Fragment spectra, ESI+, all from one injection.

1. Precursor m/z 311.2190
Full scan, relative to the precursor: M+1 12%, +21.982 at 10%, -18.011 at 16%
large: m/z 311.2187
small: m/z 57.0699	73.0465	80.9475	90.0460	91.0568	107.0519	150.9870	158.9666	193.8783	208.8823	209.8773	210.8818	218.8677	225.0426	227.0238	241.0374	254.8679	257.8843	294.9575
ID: Reads as magnesium adduct ion (MgC18H32ONa+). Estimated probability 0.97. Eluted at 17.8 min. Energy setting: 32.

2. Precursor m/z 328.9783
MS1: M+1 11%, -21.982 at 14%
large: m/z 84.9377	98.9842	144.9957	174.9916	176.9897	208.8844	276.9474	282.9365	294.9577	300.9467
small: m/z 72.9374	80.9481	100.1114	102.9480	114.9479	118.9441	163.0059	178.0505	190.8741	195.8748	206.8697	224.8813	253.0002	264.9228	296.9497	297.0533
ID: Likely inorganic or metal-containing ion. Estimated probability 0.80. Eluted at 17.8 min. Energy setting: 32.

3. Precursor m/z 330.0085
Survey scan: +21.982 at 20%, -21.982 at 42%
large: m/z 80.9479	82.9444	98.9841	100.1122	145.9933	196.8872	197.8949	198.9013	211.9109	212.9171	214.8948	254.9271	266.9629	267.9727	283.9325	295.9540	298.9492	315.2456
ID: Likely inorganic or metal-containing ion. Estimated probability 0.80. Eluted at 17.8 min. Energy setting: 32.

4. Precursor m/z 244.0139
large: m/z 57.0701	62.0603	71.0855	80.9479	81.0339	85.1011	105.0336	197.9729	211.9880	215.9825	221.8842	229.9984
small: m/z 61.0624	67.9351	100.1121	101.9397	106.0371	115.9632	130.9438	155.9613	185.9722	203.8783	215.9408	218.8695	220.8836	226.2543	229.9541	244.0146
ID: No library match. No formula scored well. Neutral losses: C2H4 to 215.9825, C2H6O to 197.9729. Fragments with one fitting formula: 81.0339 C5H5O+, 62.0603 C2H8NO+. The spectrum may be mixed. Eluted at 17.8 min. Energy setting: 32.

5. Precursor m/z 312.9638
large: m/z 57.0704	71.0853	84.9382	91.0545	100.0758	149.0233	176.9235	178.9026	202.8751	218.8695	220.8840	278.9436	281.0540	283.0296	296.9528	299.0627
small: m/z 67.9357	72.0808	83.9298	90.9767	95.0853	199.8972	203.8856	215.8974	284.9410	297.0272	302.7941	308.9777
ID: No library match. No formula scored well. Fragments with one fitting formula: 100.0758 C5H10NO+, 95.0853 C7H11+, 91.0545 C7H7+, 72.0808 C4H10N+, 71.0853 C5H11+, 57.0704 C4H9+. The spectrum may be mixed. Eluted at 17.8 min. Energy setting: 32.

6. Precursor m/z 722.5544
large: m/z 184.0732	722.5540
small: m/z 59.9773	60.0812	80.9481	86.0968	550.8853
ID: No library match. Ranked ion formulas (unconfirmed): C40H77NNaO8+ (score 0.20, explains 68%). Fragments with one fitting formula: 86.0968 C5H12N+, 60.0812 C3H10N+. Eluted at 17.8 min. Energy setting: 32.

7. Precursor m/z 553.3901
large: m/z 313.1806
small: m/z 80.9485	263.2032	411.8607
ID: Ion formula probably C30H58NaO5S+. This scan alone may not settle the call. Estimated probability 0.69. The spectrum may be mixed. Eluted at 17.8 min. Energy setting: 32.
Candidates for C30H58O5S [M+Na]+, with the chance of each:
Didodecyl 3,3'-sulphinylbispropionate, CCCCCCCCCCCCOC(=O)CC[S+]([O-])CCC(=O)OCCCCCCCCCCCC (24%)
not listed (76%)
Peak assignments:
263.2032: C14H31O2S+
313.1806: C15H30NaO3S+

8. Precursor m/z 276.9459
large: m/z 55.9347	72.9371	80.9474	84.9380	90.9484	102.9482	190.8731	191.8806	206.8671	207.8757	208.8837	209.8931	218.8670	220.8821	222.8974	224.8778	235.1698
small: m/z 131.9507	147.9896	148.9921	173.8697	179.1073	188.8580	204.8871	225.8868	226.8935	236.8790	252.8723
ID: Likely inorganic or metal-containing ion. Estimated probability 0.80. Eluted at 17.8 min. Energy setting: 32.

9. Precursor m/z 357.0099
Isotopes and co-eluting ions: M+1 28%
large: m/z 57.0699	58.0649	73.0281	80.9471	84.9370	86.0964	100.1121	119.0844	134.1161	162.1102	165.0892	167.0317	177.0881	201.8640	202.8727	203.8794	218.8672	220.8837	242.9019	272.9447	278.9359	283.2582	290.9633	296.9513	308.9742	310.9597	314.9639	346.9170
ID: Likely inorganic or metal-containing ion. Estimated probability 0.80. Eluted at 17.8 min. Energy setting: 32.

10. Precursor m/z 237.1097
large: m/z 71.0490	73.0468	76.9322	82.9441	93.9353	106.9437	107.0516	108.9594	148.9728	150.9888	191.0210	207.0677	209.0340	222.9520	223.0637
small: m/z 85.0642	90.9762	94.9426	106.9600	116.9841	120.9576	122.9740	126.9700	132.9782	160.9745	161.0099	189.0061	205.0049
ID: Likely siloxane background ion. This scan alone may not settle the call. Estimated probability 0.93. The spectrum may be mixed. Eluted at 17.8 min. Energy setting: 32.

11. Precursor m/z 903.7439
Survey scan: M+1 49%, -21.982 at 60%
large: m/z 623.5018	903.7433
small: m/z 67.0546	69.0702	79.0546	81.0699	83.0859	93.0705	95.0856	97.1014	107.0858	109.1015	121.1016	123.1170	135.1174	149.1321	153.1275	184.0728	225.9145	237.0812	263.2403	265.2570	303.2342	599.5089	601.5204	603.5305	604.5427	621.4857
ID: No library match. No formula scored well. Fragments with one fitting formula: 153.1275 C10H17O+, 149.1321 C11H17+, 135.1174 C10H15+, 123.1170 C9H15+, 121.1016 C9H13+, 109.1015 C8H13+, 107.0858 C8H11+, 97.1014 C7H13+, 95.0856 C7H11+, 93.0705 C7H9+, 83.0859 C6H11+, 81.0699 C6H9+, 79.0546 C6H7+, 69.0702 C5H9+, 67.0546 C5H7+. Eluted at 17.8 min. Energy setting: 32.

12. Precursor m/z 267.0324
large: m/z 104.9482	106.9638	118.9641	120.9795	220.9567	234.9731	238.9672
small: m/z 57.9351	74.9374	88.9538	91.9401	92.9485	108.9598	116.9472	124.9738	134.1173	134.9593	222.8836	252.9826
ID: Likely inorganic or metal-containing ion. Estimated probability 0.80. The spectrum may be mixed. Eluted at 17.8 min. Energy setting: 32.

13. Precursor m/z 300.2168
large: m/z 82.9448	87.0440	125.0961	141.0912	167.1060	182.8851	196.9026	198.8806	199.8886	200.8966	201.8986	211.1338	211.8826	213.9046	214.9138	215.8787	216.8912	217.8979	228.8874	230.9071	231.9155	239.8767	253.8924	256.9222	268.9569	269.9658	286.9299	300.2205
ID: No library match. No formula scored well. Fragments with one fitting formula: 141.0912 C8H13O2+, 125.0961 C8H13O+, 87.0440 C4H7O2+. The spectrum may be mixed. Eluted at 17.8 min. Energy setting: 32.

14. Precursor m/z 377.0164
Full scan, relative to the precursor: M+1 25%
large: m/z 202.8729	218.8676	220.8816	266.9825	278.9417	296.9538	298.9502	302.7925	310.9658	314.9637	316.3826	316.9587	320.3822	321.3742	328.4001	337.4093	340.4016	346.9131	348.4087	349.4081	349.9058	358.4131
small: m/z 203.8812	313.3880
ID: Likely inorganic or metal-containing ion. This scan alone may not settle the call. Estimated probability 0.78. Eluted at 17.8 min. Energy setting: 32.

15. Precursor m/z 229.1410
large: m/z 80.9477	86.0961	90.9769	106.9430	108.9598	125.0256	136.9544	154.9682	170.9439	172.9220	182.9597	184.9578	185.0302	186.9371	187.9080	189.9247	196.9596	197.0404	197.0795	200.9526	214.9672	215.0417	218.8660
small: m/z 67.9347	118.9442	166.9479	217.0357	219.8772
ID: Likely inorganic or metal-containing ion. Estimated probability 0.80. The spectrum may be mixed. Eluted at 17.8 min. Energy setting: 32.

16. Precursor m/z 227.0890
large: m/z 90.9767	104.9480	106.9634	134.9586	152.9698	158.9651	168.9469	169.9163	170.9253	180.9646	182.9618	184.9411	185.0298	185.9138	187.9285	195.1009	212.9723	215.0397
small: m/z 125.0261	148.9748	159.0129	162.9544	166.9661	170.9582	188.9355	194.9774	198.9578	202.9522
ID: Likely inorganic or metal-containing ion. Estimated probability 0.80. The spectrum may be mixed. Eluted at 17.8 min. Energy setting: 32.

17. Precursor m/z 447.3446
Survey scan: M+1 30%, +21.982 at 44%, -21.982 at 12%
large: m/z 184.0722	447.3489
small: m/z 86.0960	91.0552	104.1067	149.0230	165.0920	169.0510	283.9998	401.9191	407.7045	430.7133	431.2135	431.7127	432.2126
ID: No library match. No formula scored well. Fragments with one fitting formula: 169.0510 C9H5N4+, 104.1067 C5H14NO+, 86.0960 C5H12N+. Eluted at 17.8 min. Energy setting: 32.

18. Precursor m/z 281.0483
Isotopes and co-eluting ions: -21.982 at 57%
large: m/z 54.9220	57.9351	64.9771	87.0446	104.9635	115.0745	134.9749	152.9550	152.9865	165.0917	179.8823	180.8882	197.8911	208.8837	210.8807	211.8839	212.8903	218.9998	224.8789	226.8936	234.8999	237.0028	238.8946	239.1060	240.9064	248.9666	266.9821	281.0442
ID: Likely inorganic or metal-containing ion. Estimated probability 0.80. Eluted at 17.8 min. Energy setting: 32.

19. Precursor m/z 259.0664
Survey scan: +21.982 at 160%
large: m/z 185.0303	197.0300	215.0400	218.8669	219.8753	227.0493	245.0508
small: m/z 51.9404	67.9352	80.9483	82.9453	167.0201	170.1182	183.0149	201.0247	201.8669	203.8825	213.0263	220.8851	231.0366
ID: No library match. Ranked ion formulas (unconfirmed): C8H19O5S2+ (score 0.09, explains 56%). Eluted at 17.8 min. Energy setting: 32.

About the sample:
Acquired on: Thermo Q Exactive HF-X Orbitrap
Sample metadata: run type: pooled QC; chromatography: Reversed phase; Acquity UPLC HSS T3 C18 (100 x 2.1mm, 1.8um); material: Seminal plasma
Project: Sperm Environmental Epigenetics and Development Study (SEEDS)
